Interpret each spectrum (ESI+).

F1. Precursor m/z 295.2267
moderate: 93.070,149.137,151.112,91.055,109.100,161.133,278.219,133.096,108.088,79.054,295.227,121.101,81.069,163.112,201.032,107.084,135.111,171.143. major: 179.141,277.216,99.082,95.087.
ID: Composition C18H31O3+; not identified further. A better scan would help confirm this. Eluted at 4.8 min.

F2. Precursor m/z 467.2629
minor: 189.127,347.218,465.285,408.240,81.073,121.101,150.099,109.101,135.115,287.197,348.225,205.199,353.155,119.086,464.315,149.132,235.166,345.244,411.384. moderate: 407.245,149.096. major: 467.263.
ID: Likely formula C23H40O8 ([M+Na]+, ion C23H40NaO8+). A better scan would help confirm this. Estimated probability 0.80. Eluted at 4.7 min.
Assigned peaks: m/z 109.101 C8H13+; m/z 119.086 C9H11+; m/z 121.101 C9H13+; m/z 149.096 C10H13O+; m/z 149.132 C11H17+; m/z 189.127 C13H17O+; m/z 345.244 C22H33O3+ (CH7NaO5 lost); m/z 407.245 C23H35O6+ (H5NaO2 lost); m/z 467.263 precursor

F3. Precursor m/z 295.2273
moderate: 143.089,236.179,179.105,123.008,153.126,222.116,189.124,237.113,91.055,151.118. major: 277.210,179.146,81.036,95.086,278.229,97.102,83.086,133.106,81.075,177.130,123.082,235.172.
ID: Composition C18H31O3+; not identified further. A better scan would help confirm this. Some main peaks are unassigned, so the spectrum may be mixed. Eluted at 4.8 min.

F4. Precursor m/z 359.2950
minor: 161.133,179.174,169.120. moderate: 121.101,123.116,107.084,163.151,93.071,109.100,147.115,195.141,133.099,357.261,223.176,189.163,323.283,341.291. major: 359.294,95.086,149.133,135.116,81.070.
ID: Composition C24H39O2+; not identified further. A better scan would help confirm this. Estimated probability 0.97. Eluted at 5.0 min.
Assigned peaks: m/z 81.070 C6H9+; m/z 95.086 C7H11+; m/z 109.100 C8H13+; m/z 121.101 C9H13+; m/z 123.116 C9H15+; m/z 135.116 C10H15+; m/z 149.133 C11H17+; m/z 161.133 C12H17+ (C12H22O2 lost); m/z 189.163 C14H21+ (C10H18O2 lost); m/z 359.294 precursor

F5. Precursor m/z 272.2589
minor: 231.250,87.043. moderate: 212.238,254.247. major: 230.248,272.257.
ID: Composition C16H34NO2+; not identified further. A better scan would help confirm this. Estimated probability 0.93. Eluted at 4.7 min.
Assigned peaks: m/z 87.043 C4H7O2+ (C12H27N lost); m/z 212.238 C14H30N+ (C2H4O2 lost); m/z 230.248 C14H32NO+ (C2H2O lost); m/z 272.257 precursor

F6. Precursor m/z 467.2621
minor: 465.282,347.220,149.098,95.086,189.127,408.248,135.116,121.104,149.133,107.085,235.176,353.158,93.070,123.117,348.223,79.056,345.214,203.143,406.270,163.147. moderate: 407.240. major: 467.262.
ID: Best ion formula, uncertain: C23H40NaO8+. Estimated probability 0.80. Eluted at 4.7 min.
Assigned peaks: m/z 93.070 C7H9+; m/z 95.086 C7H11+; m/z 107.085 C8H11+; m/z 123.117 C9H15+; m/z 149.133 C11H17+; m/z 163.147 C12H19+; m/z 189.127 C13H17O+; m/z 203.143 C14H19O+; m/z 347.220 C19H32NaO4+ (C4H8O4 lost); m/z 353.158 C16H26NaO7+ (C7H14O lost); m/z 407.240 C21H36NaO6+ (C2H4O2 lost); m/z 467.262 precursor

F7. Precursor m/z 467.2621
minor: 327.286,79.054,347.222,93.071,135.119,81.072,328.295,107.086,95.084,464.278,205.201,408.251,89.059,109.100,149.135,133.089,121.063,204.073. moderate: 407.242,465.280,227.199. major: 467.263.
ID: Best ion formula, uncertain: C23H40NaO8+. A better scan would help confirm this. Eluted at 4.9 min.

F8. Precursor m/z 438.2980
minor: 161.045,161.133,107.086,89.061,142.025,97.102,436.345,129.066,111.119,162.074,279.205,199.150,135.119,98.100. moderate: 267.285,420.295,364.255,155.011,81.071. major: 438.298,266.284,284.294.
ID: Probably LPE O-16:1, C21H44NO6P, as [M+H]+. Eluted at 4.8 min.

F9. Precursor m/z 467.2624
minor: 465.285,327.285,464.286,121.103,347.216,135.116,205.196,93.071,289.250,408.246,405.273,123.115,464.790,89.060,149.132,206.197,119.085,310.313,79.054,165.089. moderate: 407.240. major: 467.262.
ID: Best ion formula, uncertain: C23H40NaO8+. Eluted at 4.9 min.

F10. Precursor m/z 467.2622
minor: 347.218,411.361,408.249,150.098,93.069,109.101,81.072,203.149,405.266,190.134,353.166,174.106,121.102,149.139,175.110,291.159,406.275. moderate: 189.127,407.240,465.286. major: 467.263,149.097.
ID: Best ion formula, uncertain: C23H40NaO8+. Estimated probability 0.55. Eluted at 4.7 min.
Assigned peaks: m/z 93.069 C7H9+; m/z 109.101 C8H13+; m/z 121.102 C9H13+; m/z 149.097 C10H13O+; m/z 175.110 C10H16NaO+; m/z 189.127 C13H17O+; m/z 407.240 C21H36NaO6+ (C2H4O2 lost); m/z 467.263 precursor

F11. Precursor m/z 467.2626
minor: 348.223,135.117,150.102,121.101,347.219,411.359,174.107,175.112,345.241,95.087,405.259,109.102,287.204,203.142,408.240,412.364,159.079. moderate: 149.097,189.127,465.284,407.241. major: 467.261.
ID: Likely formula C23H40O8 ([M+Na]+, ion C23H40NaO8+). A better scan would help confirm this. Estimated probability 0.80. Eluted at 4.7 min.
Assigned peaks: m/z 109.102 C8H13+; m/z 121.101 C9H13+; m/z 135.117 C10H15+; m/z 149.097 C10H13O+; m/z 159.079 C9H12NaO+; m/z 175.112 C12H15O+; m/z 189.127 C13H17O+; m/z 203.142 C14H19O+; m/z 345.241 C20H34NaO3+ (C3H6O5 lost); m/z 347.219 C19H32NaO4+ (C4H8O4 lost); m/z 407.241 C21H36NaO6+ (C2H4O2 lost); m/z 467.261 precursor

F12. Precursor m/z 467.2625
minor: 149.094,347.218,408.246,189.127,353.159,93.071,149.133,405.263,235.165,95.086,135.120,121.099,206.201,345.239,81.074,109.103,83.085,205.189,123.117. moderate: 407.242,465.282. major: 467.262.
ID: Likely formula C23H40O8 ([M+Na]+, ion C23H40NaO8+). A better scan would help confirm this. Estimated probability 0.80. Eluted at 4.7 min.
Assigned peaks: m/z 83.085 C6H11+; m/z 93.071 C7H9+; m/z 95.086 C7H11+; m/z 123.117 C9H15+; m/z 149.094 C8H14NaO+; m/z 149.133 C11H17+; m/z 189.127 C13H17O+; m/z 353.159 C16H26NaO7+ (C7H14O lost); m/z 405.263 C22H38NaO5+ (CH2O3 lost); m/z 407.242 C21H36NaO6+ (C2H4O2 lost); m/z 467.262 precursor

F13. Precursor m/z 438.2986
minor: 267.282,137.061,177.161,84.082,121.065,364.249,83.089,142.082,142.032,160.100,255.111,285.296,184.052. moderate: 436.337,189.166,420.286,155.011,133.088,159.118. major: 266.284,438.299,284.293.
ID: Tentatively the lipid LPE O-16:1 (C21H44NO6P, [M+H]+). Estimated probability 0.58. Eluted at 4.8 min.
Assigned peaks: m/z 121.065 C8H9O+; m/z 137.061 C8H9O2+; m/z 155.011 C3H8O5P+; m/z 266.284 C18H36N+ (C3H9O6P lost); m/z 438.299 precursor

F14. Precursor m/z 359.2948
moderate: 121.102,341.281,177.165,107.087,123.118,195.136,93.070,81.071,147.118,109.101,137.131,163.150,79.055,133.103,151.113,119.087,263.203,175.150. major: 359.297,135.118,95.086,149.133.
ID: Composition C24H39O2+; not identified further. A better scan would help confirm this. Eluted at 5.1 min.

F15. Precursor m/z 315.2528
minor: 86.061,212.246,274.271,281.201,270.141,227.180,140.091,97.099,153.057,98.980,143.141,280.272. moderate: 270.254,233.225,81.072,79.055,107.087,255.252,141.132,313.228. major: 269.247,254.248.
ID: Best ion formula, uncertain: C18H35O4+. Eluted at 4.7 min.

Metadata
Organism: Homo sapiens
MS platform: maXis
Preparation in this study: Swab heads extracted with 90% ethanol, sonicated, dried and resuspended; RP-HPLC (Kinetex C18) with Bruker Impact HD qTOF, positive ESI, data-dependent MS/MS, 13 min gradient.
Extract: 90% ethanol
Method: RP C18 LC-MS/MS positive, maXis qTOF
Material: feces (swab extract)
Title: AMG 500 antibiotics 09222016
Accession: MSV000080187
